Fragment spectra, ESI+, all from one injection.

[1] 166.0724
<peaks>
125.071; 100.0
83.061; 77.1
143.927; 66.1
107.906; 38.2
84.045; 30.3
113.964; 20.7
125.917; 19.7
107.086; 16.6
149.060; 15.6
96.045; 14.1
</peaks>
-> Best ion formula, uncertain: C6H8N5O+. A better scan would help confirm this. Some main peaks are unassigned, so the spectrum may be mixed. RT 326 s.

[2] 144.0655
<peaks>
126.091; 100.0
98.060; 57.2 C5H8NO+ loss of CH2O2
144.065; 32.2 precursor
84.045; 23.4 C4H6NO+ loss of C2H4O2
84.960; 16.1
85.065; 16.0 C5H9O+ loss of CHNO2
70.066; 15.3 C4H8N+ loss of C2H2O3
85.029; 15.1 C4H5O2+ loss of C2H5NO
84.081; 10.7
98.097; 9.9
</peaks>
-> Ion formula C6H10NO3+; adduct and structure open. RT 329 s.

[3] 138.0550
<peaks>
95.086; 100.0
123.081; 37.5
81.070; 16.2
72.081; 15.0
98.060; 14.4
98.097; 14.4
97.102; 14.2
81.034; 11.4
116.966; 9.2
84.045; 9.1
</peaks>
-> Best ion formula, uncertain: C7H8NO2+. Some main peaks are unassigned, so the spectrum may be mixed. RT 329 s.

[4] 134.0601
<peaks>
106.065; 100.0 C7H8N+ loss of CO
134.060; 32.9 precursor
79.055; 13.2 C6H7+ loss of C2HNO
</peaks>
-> Tentatively 2-Oxindole, O=C1Cc2ccccc2N1 (C8H7NO, [M+H]+). RT 335 s.
Chance of each structure for C8H7NO [M+H]+: 2-Oxindole, O=C1Cc2ccccc2N1 (0.52); other (0.48)

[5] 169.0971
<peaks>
169.097; 100.0 precursor
70.066; 60.8 C4H8N+ pyrrolinium (proline/pyrrolidine immonium)
98.060; 19.6 C5H8NO+ loss of C3H5NO
141.102; 7.3 C7H13N2O+ loss of CO
72.045; 6.2 C3H6NO+ loss of C5H7NO
151.087; 5.6 C8H11N2O+ loss of H2O
96.081; 3.6 C6H10N+ loss of C2H3NO2
121.076; 1.9
</peaks>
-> Likely Cyclo(-Ala-Pro), CC1N=C(O)C2CCCN2C1=O (C8H12N2O2, [M+H]+). Likely class: Carboxylic acids and derivatives. RT 336 s.
Chance of each structure for C8H12N2O2 [M+H]+: Cyclo(-Ala-Pro), CC1N=C(O)C2CCCN2C1=O (0.71); other (0.29)

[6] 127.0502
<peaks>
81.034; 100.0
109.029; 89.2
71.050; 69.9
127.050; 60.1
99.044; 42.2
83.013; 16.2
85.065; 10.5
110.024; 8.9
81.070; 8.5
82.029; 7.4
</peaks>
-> Ion formula C5H7N2O2+; adduct and structure open. RT 337 s.

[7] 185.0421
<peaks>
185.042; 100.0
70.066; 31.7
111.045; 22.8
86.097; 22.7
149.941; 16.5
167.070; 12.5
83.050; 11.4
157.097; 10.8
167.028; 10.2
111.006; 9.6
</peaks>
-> No confident match or formula. RT 338 s.

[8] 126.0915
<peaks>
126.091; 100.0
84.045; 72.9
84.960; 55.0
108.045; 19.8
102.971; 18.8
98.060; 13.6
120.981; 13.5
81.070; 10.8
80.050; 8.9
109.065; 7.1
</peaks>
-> Ion C7H12NO+, likely [M+H]+ of C7H11NO; structure open. RT 341 s.

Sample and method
Source: Streptomyces scabies
Instrument: Q Exactive
Sample metadata: genotype: wild type; medium: MYM; extract: methanol
Title: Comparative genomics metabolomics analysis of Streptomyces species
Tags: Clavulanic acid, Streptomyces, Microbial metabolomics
